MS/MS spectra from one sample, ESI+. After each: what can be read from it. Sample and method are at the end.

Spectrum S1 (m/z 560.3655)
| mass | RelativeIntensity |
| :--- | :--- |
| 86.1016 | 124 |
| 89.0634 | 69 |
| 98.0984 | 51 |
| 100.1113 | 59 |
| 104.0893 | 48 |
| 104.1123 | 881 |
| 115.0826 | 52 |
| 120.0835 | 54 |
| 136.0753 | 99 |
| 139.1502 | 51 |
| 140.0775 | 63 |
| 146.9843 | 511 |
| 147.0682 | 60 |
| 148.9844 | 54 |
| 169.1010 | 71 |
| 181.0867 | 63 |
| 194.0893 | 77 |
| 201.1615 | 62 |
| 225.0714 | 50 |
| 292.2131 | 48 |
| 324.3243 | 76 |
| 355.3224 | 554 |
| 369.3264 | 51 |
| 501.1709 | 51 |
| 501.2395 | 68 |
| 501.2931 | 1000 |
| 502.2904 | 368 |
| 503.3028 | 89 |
A weak lead: LPC 19:0, C27H56NO7P, [M+Na]+. Estimated probability 0.53. Observed at 7.6 min.
Fragment ions: 502.2904: C23H46NNaO7P+ (C4H10 lost); 501.2931: C24H47NaO7P+ (C3H9N lost); 355.3224: C22H43O3+; 181.0867: C10H13O3+; 169.1010: C13H13+; 146.9843: C4H4O4P+; 136.0753: C8H10NO+; 100.1113: C6H14N+

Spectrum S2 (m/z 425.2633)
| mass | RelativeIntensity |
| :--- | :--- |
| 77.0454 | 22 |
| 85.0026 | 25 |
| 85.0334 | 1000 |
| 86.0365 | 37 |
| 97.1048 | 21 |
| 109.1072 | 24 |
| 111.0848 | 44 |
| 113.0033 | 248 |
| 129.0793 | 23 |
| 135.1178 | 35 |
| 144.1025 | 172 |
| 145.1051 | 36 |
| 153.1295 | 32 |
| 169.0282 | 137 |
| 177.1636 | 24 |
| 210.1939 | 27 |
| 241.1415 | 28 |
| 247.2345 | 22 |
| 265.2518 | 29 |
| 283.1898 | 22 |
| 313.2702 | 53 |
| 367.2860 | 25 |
Tentative composition C20H42O7P+. This scan alone may not settle the call. Some main peaks are unassigned, so the spectrum may be mixed. Observed at 7.7 min.

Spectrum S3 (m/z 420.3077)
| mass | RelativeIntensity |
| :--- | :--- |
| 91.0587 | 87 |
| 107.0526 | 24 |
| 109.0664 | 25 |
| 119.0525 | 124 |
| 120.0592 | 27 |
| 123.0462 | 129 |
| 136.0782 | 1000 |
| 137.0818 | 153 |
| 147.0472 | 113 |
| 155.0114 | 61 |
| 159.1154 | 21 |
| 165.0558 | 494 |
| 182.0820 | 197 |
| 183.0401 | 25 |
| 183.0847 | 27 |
Tentative composition C25H42NO4+. This scan alone may not settle the call. Some main peaks are unassigned, so the spectrum may be mixed. Observed at 7.8 min.

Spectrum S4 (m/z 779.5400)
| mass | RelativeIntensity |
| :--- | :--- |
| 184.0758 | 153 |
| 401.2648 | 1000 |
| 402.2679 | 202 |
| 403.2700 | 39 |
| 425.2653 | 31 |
Tentative composition C44H77NO8P+. What was isolated is the M+1 isotope of that ion. Estimated probability 0.61. Observed at 7.8 min.

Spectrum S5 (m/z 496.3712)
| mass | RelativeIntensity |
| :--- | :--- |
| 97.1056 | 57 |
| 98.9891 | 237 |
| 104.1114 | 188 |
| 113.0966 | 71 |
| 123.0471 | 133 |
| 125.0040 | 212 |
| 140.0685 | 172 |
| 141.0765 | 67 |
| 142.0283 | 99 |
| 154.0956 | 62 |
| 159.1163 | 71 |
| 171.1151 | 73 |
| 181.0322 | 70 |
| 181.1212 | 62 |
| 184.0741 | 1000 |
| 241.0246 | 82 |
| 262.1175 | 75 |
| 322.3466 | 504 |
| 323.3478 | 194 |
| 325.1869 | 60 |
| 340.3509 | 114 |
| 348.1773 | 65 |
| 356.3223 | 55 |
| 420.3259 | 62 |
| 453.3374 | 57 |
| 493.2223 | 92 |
C25H55NO6P+; most likely C25H54NO6P as [M+H]+. No structure assigned. This scan alone may not settle the call. Estimated probability 0.75. Observed at 8.1 min.
Fragment ions: 420.3259: C22H47NO4P+ (C3H8O2 lost); 322.3466: C22H44N+; 184.0741: C5H15NO4P+; 159.1163: C12H15+; 113.0966: C7H13O+
Possible structures for C25H54NO6P [M+H]+ (probability): 1-O-Hexadecyl-2-O-methyl-rac-glycero-3-phosphocholine, CCCCCCCCCCCCCCCCOCC(COP(=O)([O-])OCC[N+](C)(C)C)OC: 29%; 1-O-hexadecyl-2-C-methyl-3-phosphatidylcholine, CCCCCCCCCCCCCCCCOCC(C)(O)COP(=O)([O-])OCC[N+](C)(C)C: 9%; not listed: 62%

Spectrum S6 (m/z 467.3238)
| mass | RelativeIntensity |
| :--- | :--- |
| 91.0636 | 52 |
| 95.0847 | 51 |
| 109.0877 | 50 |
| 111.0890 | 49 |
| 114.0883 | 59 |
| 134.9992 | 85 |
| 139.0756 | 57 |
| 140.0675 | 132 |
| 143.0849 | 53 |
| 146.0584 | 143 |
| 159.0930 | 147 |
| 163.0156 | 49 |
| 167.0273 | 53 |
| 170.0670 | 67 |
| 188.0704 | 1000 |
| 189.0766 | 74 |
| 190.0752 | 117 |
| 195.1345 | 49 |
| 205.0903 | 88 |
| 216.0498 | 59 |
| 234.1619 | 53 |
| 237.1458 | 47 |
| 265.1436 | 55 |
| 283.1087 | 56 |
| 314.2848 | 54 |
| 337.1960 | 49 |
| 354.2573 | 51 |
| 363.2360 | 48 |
Likely the lipid FA 18:2 amide of tryptophan (C29H42N2O3, [M+H]+). Estimated probability 0.76. Observed at 8.1 min.
Fragment ions: 314.2848: C22H36N+; 283.1087: C16H15N2O3+; 188.0704: C11H10NO2+; 143.0849: C11H11+; 139.0756: C8H11O2+; 95.0847: C7H11+

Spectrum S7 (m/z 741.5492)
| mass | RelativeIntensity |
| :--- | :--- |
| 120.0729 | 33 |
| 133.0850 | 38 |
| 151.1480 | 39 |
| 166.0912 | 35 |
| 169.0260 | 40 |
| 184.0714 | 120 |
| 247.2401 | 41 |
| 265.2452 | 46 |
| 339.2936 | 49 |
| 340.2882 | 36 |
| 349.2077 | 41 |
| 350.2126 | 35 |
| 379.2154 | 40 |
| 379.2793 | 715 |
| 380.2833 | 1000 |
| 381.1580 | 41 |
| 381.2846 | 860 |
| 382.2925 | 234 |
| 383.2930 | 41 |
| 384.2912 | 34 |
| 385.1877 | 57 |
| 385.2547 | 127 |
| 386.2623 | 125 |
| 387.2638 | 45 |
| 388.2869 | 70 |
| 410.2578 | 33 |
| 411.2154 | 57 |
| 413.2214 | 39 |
Tentative composition C41H78N2O7P+. This ion alone may not settle the call. Observed at 8.3 min.

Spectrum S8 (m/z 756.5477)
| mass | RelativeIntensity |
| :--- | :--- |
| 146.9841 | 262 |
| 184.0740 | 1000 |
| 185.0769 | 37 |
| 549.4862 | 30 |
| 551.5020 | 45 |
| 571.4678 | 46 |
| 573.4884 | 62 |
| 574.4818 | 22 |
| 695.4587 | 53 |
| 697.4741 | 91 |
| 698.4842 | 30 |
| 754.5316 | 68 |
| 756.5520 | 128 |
C42H79NO8P+; most likely C42H78NO8P as [M+H]+. No structure assigned. Class: Glycerophospholipids. Estimated probability 0.87. Observed at 8.9 min.
Fragment ions: 756.5520: C42H79NO8P+ precursor; 573.4884: C37H65O4+; 551.5020: C35H67O4+; 184.0740: C5H15NO4P+; 146.9841: C4H4O4P+

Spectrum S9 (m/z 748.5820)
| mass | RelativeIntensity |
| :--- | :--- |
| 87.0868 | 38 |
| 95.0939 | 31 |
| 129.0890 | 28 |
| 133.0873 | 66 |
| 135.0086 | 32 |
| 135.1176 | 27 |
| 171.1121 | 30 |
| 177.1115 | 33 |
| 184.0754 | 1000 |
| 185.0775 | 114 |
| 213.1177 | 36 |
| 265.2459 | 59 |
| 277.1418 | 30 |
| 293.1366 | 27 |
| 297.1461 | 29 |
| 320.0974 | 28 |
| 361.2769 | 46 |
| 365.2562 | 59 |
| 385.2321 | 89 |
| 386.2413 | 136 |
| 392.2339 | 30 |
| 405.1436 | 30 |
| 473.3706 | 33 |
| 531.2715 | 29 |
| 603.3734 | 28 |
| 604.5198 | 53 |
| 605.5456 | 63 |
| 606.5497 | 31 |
C41H83NO8P+; most likely C41H82NO8P as [M+H]+. No structure assigned. Class: Glycerophospholipids. Estimated probability 0.78. Observed at 9.1 min.
Fragment ions: 184.0754: C12H10NO+

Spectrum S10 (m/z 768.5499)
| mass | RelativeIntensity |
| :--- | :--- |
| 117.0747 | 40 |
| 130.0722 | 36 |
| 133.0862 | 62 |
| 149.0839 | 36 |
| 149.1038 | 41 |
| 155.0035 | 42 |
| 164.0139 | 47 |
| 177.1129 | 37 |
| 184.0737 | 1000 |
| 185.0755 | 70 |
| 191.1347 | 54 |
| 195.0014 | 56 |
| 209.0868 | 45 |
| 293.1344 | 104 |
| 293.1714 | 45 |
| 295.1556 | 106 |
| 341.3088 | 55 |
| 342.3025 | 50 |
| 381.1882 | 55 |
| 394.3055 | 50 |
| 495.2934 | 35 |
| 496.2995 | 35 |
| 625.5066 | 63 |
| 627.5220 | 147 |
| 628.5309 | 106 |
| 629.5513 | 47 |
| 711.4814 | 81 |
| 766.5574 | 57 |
Tentative composition C43H79NO8P+. Observed at 9.6 min.
Fragment ions: 629.5513: C41H73O4+; 628.5309: C40H70NO4+; 295.1556: C16H23O5+; 184.0737: C5H15NO4P+

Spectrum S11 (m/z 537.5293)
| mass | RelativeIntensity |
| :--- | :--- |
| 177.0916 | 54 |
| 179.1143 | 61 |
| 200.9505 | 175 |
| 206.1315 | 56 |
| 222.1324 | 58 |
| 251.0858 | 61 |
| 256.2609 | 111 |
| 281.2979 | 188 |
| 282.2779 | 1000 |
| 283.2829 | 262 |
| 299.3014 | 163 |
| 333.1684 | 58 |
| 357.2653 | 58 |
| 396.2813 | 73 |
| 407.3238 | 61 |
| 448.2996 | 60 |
Composition C34H69N2O2+; not identified further. This scan alone may not settle the call. Observed at 10.0 min.

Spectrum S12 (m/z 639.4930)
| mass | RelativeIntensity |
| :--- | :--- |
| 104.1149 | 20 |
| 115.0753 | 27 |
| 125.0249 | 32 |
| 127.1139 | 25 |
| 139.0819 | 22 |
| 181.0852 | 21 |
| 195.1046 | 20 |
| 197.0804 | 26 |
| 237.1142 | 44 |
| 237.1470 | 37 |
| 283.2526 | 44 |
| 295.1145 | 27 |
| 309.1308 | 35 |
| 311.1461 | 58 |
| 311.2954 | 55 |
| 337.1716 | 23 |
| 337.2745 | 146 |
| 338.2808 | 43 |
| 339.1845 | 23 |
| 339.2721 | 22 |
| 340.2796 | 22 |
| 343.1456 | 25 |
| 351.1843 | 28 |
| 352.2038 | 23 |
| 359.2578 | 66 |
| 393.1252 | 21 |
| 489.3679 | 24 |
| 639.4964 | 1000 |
Tentative composition C41H67O5+. This scan alone may not settle the call. Observed at 11.8 min.

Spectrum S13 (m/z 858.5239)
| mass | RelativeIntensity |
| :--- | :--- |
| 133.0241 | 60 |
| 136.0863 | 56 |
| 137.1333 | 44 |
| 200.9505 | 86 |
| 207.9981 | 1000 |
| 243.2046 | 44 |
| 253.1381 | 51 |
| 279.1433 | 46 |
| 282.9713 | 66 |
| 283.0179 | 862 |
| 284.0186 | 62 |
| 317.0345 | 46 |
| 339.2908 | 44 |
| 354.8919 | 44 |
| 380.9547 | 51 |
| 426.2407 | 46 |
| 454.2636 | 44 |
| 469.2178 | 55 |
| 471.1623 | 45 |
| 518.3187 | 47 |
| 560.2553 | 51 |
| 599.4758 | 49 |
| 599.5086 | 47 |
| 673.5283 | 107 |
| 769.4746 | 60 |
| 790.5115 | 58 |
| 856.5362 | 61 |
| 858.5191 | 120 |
A weak lead: PS 40:6, C46H78NO10P, [M+Na]+. This scan alone may not settle the call. Estimated probability 0.68. Observed at 13.2 min.
Fragment ions: 858.5191: C46H78NNaO10P+ precursor; 339.2908: C21H39O3+; 279.1433: C12H23O7+; 207.9981: C3H8NNaO6P+; 137.1333: C10H17+

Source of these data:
Source: Mus musculus
Instrument: maXis 4G
Preparation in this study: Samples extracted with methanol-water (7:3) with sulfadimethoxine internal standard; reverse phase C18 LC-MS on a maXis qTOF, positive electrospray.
Run details: material: jejunum; treatment: taurocholic acid gavage; extract: methanol-water (7:3)
Data set: Bile acids gavage experiment
Keywords: bile acids, mice
Repository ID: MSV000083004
